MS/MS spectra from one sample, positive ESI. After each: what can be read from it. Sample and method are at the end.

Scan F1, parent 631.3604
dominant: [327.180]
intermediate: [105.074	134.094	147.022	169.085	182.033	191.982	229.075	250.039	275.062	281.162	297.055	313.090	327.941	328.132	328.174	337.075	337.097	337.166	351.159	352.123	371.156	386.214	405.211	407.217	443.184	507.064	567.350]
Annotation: C30H56NaO12+; most likely C15H28O6 as [2M+Na]+. No structure assigned. Class: Fatty Acyls. Another ion of the same compound would help confirm this. Estimated probability 0.87. It comes off at 222 s.
Assigned peaks: 275.062 C7H15O11+ | 281.162 C12H25O7+ | 337.166 C18H25O6+ | 351.159 C13H28NaO9+ | 371.156 C14H27O11+ | 567.350 C29H52NaO9+ loss of CH2O2 + H2O

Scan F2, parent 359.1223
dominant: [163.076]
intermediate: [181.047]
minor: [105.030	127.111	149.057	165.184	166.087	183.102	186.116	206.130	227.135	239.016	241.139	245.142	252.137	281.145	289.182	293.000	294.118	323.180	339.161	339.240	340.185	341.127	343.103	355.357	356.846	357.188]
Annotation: Ranked ion formulas (unconfirmed): C18H19N2O6+ 0.42. It comes off at 223 s.

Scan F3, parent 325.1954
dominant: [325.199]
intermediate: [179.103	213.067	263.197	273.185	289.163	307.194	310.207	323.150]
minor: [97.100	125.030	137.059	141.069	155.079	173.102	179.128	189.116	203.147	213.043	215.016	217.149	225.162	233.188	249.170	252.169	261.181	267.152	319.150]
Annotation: Precursor loses CH2O2 + H2O to 261.181. Small ions: 97.100 C7H13+. It comes off at 301 s.

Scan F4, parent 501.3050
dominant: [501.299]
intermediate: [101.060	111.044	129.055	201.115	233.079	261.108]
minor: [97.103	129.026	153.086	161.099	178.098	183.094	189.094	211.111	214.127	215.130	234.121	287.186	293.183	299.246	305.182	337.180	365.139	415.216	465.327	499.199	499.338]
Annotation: Precursor loses HCl to 465.327. Small ions: 97.103 C7H13+. It comes off at 309 s.

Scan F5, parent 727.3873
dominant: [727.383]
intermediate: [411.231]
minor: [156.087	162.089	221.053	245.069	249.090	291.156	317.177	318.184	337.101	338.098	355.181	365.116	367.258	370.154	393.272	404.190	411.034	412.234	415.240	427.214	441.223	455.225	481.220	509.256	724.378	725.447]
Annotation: Unknown. It comes off at 333 s.

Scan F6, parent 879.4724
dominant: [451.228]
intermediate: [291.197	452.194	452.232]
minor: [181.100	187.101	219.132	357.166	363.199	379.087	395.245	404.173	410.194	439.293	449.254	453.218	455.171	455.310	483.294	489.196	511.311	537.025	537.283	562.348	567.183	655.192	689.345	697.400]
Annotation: Ion formula probably C44H72NaO16+. Estimated probability 0.74. It comes off at 353 s.
Assigned peaks: 291.197 C18H27O3+ | 395.245 C22H35O6+ | 455.310 C27H44NaO4+

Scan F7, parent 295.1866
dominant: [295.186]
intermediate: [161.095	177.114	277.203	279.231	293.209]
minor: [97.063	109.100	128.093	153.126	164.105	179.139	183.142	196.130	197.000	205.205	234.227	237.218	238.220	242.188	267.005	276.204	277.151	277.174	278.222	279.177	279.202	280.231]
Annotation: Unassigned. It comes off at 354 s.

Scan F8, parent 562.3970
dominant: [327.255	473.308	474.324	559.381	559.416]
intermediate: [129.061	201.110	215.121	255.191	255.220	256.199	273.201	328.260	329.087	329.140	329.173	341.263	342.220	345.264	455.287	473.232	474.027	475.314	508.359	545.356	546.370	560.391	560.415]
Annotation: Ion formula probably C29H56NO9+. This scan alone may not settle the call. Some main peaks are unassigned, so the spectrum may be mixed. It comes off at 422 s.

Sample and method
Organism or sample type: Homo sapiens
MS platform: maXis
Sample: treatment: decomposition of donor body outdoors; material: skin swab; extract: 80% methanol; method: reverse phase C18, positive ESI, maXis II; clinical group: deceased
Title: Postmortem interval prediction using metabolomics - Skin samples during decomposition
